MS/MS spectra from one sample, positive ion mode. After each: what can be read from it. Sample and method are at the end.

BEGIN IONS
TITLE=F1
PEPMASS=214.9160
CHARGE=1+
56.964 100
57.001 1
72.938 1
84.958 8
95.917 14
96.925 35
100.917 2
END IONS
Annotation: Reads as inorganic or metal-containing ion. Elutes at 0.3 min.

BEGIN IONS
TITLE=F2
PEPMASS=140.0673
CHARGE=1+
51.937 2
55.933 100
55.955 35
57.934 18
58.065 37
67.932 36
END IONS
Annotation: Reads as inorganic or metal-containing ion. Elutes at 0.5 min.

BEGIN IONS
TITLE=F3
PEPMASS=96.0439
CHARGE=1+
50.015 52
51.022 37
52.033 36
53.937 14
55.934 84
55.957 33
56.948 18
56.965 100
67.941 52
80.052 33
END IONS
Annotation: Ion formula probably C5H6NO+. Much of the strong signal is not assigned to this ion. Elutes at 0.5 min.

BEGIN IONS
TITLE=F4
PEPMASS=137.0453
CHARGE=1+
52.015 7
53.003 71 C3HO+ (C2H4N4 lost)
54.004 6
55.019 74 C3H3O+ (C2H2N4 lost)
55.991 44
65.001 100
77.000 32
80.035 13
84.030 23
END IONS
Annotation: Likely formula C5H4N4O ([M+H]+, ion C5H5N4O+). This scan alone may not settle the call. Elutes at 0.5 min.
Structure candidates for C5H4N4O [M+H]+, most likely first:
  Allopurinol, Oc1ncnc2n[nH]cc12: 0.43
  8H-purin-2-ol, Oc1ncc2c(n1)=NCN=2: 0.08
  3H-pyrazolo[4,3-d]pyrimidin-7-ol, Oc1ncnc2c1N=NC2: 0.05
  2-Hydroxypurine, O=c1ncc2[nH]cnc2[nH]1: 0.04
  something else: 0.40

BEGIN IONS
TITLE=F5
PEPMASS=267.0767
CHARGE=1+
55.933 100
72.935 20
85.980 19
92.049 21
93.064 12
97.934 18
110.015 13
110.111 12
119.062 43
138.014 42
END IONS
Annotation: Ion formula probably C15H11N2O3+. This scan alone may not settle the call. Much of the strong signal is not assigned to this ion. Elutes at 0.7 min.

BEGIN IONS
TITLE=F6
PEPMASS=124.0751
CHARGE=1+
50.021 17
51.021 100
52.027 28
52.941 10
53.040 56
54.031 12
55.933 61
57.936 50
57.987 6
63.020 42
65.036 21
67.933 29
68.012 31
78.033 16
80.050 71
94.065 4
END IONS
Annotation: The ion is C7H10NO+. This scan alone may not settle the call. Much of the strong signal is not assigned to this ion. Elutes at 0.7 min.

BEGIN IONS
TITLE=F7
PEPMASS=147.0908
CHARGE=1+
50.014 16
51.022 100 C4H3+ (C5H8N2 lost)
52.027 5
54.041 7
55.041 3
55.933 3
56.933 2
62.010 6
63.021 21 C5H3+ (C4H8N2 lost)
64.021 9
65.036 10
66.033 6 C4H4N+ (C5H7N lost)
72.932 2
74.014 9
76.020 1
77.040 7
78.033 10 C5H4N+ (C4H7N lost)
78.043 8
79.038 2
80.050 5 C5H6N+ (C4H5N lost)
80.938 2
89.040 3
93.041 3
104.049 8 C7H6N+ (C2H5N lost)
105.042 3
117.052 4
131.053 3
144.067 3
END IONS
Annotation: Likely formula C9H10N2 ([M+H]+, ion C9H11N2+). Elutes at 0.8 min.
Structure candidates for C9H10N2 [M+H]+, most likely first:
  Dimethylbenzimidazole, Cc1cc2nc[nH]c2cc1C: 0.50
  1,3-Dimethylpyrrolo[1,2-a]pyrazine, Cc1cn2cccc2c(C)n1: 0.06
  3,4-Dimethylpyrrolo[1,2-a]pyrazine, Cc1ncc2cccn2c1C: 0.05
  something else: 0.39

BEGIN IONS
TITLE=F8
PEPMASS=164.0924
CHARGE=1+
51.022 4 C4H3+ (C3H7N5 lost)
52.018 17 C3H2N+ (C4H8N4 lost)
53.013 11 C2HN2+ (C5H9N3 lost)
53.027 4
53.039 4 C4H5+ (C3H5N5 lost)
53.942 2
54.022 5
54.034 2
55.042 3
56.048 5 C3H6N+ (C4H4N4 lost)
65.012 29 C3HN2+ (C4H9N3 lost)
66.021 100
67.028 10
68.031 6
68.995 2
77.010 1
78.020 2
78.036 3
79.028 15 C4H3N2+ (C3H7N3 lost)
79.051 2
81.047 5
89.037 9
92.021 2
93.030 9
94.037 7
117.056 2
END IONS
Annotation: [M+H]+ of C7H9N5, probably 6-dimethylaminopurine, CN(C)c1ncnc2nc[nH]c12. Elutes at 0.8 min.
Structure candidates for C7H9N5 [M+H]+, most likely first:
  6-dimethylaminopurine, CN(C)c1ncnc2nc[nH]c12: 0.86
  something else: 0.14

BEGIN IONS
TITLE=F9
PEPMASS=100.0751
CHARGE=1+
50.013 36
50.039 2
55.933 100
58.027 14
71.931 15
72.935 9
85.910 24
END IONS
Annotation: Ion formula probably C5H10NO+. Much of the strong signal is not assigned to this ion. Elutes at 0.8 min.

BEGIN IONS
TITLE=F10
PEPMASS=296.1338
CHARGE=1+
54.010 8
55.008 13
55.043 7
56.951 11
56.967 12
57.022 13
64.999 11
67.013 18
68.950 11
69.019 8
69.042 9
70.997 17
72.048 9
78.000 15
78.015 17
82.023 8
93.012 33
93.022 26
94.021 10
95.040 8
98.913 7
106.016 16
107.010 11
108.021 27
119.009 21 C2H3N2O4+ (C10H15N3 lost)
120.019 100
121.027 39
122.032 32
123.027 10
127.865 7
148.032 14
149.980 13
150.012 8
156.012 10
164.055 23 C6H6N5O+ (C6H12O3 lost)
183.027 8
END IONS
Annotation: [M+H]+ of C12H17N5O4, probably N6,N6-Dimethyladenosine, CN(C)c1ncnc2c1ncn2C1OC(CO)C(O)C1O. This scan alone may not settle the call. Elutes at 0.9 min.
Structure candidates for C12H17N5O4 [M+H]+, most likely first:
  N6,N6-Dimethyladenosine, CN(C)c1ncnc2c1ncn2C1OC(CO)C(O)C1O: 0.72
  something else: 0.28

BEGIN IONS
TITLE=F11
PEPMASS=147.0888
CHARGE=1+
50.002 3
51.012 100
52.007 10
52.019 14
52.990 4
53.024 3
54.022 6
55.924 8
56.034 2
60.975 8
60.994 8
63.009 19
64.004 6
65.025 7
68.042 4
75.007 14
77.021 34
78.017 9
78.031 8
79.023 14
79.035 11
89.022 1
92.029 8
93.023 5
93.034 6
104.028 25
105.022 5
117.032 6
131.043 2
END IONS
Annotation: Small ions: 75.007 C2H3O3+, 52.019 C3H2N+. Elutes at 0.9 min.

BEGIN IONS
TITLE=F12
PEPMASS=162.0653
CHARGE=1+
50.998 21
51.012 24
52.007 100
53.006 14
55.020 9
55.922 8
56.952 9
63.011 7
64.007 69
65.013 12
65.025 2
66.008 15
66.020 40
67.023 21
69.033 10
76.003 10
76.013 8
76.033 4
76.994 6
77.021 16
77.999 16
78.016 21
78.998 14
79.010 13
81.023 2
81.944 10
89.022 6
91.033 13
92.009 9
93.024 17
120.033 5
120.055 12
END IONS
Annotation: The ion is C8H8N3O+. This scan alone may not settle the call. Much of the strong signal is not assigned to this ion. Elutes at 0.9 min.

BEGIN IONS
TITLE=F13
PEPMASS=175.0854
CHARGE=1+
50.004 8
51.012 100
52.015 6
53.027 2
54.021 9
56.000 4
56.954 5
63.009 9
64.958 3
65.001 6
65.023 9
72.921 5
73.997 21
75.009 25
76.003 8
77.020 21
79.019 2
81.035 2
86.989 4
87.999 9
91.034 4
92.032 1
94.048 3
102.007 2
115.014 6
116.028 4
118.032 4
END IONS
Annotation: Ion formula probably C10H11N2O+. This scan alone may not settle the call. Much of the strong signal is not assigned to this ion. Elutes at 0.9 min.

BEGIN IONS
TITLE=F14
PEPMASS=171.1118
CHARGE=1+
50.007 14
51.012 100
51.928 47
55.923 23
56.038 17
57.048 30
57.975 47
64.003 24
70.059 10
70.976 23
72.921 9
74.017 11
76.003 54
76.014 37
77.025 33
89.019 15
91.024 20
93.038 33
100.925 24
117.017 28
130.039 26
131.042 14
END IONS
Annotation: Ion formula probably C8H15N2O2+. This scan alone may not settle the call. Much of the strong signal is not assigned to this ion. Elutes at 0.9 min.

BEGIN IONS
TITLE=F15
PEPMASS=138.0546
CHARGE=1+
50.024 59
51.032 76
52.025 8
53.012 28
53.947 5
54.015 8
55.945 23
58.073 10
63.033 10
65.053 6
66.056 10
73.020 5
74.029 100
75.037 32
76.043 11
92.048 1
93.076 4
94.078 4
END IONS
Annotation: The ion is C7H8NO2+. Much of the strong signal is not assigned to this ion. Elutes at 0.9 min.

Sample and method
Sample origin: Antarctic bacteria
Instrument: Agilent QTOF
Preparation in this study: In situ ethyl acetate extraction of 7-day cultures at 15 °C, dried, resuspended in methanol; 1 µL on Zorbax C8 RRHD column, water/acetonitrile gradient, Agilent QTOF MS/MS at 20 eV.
Medium: YES
Treatment: sodium nitroprusside (SNP)
Data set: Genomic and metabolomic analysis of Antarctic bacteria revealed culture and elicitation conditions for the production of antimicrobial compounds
Tags: Metabolome, Antarctic, Bacteria
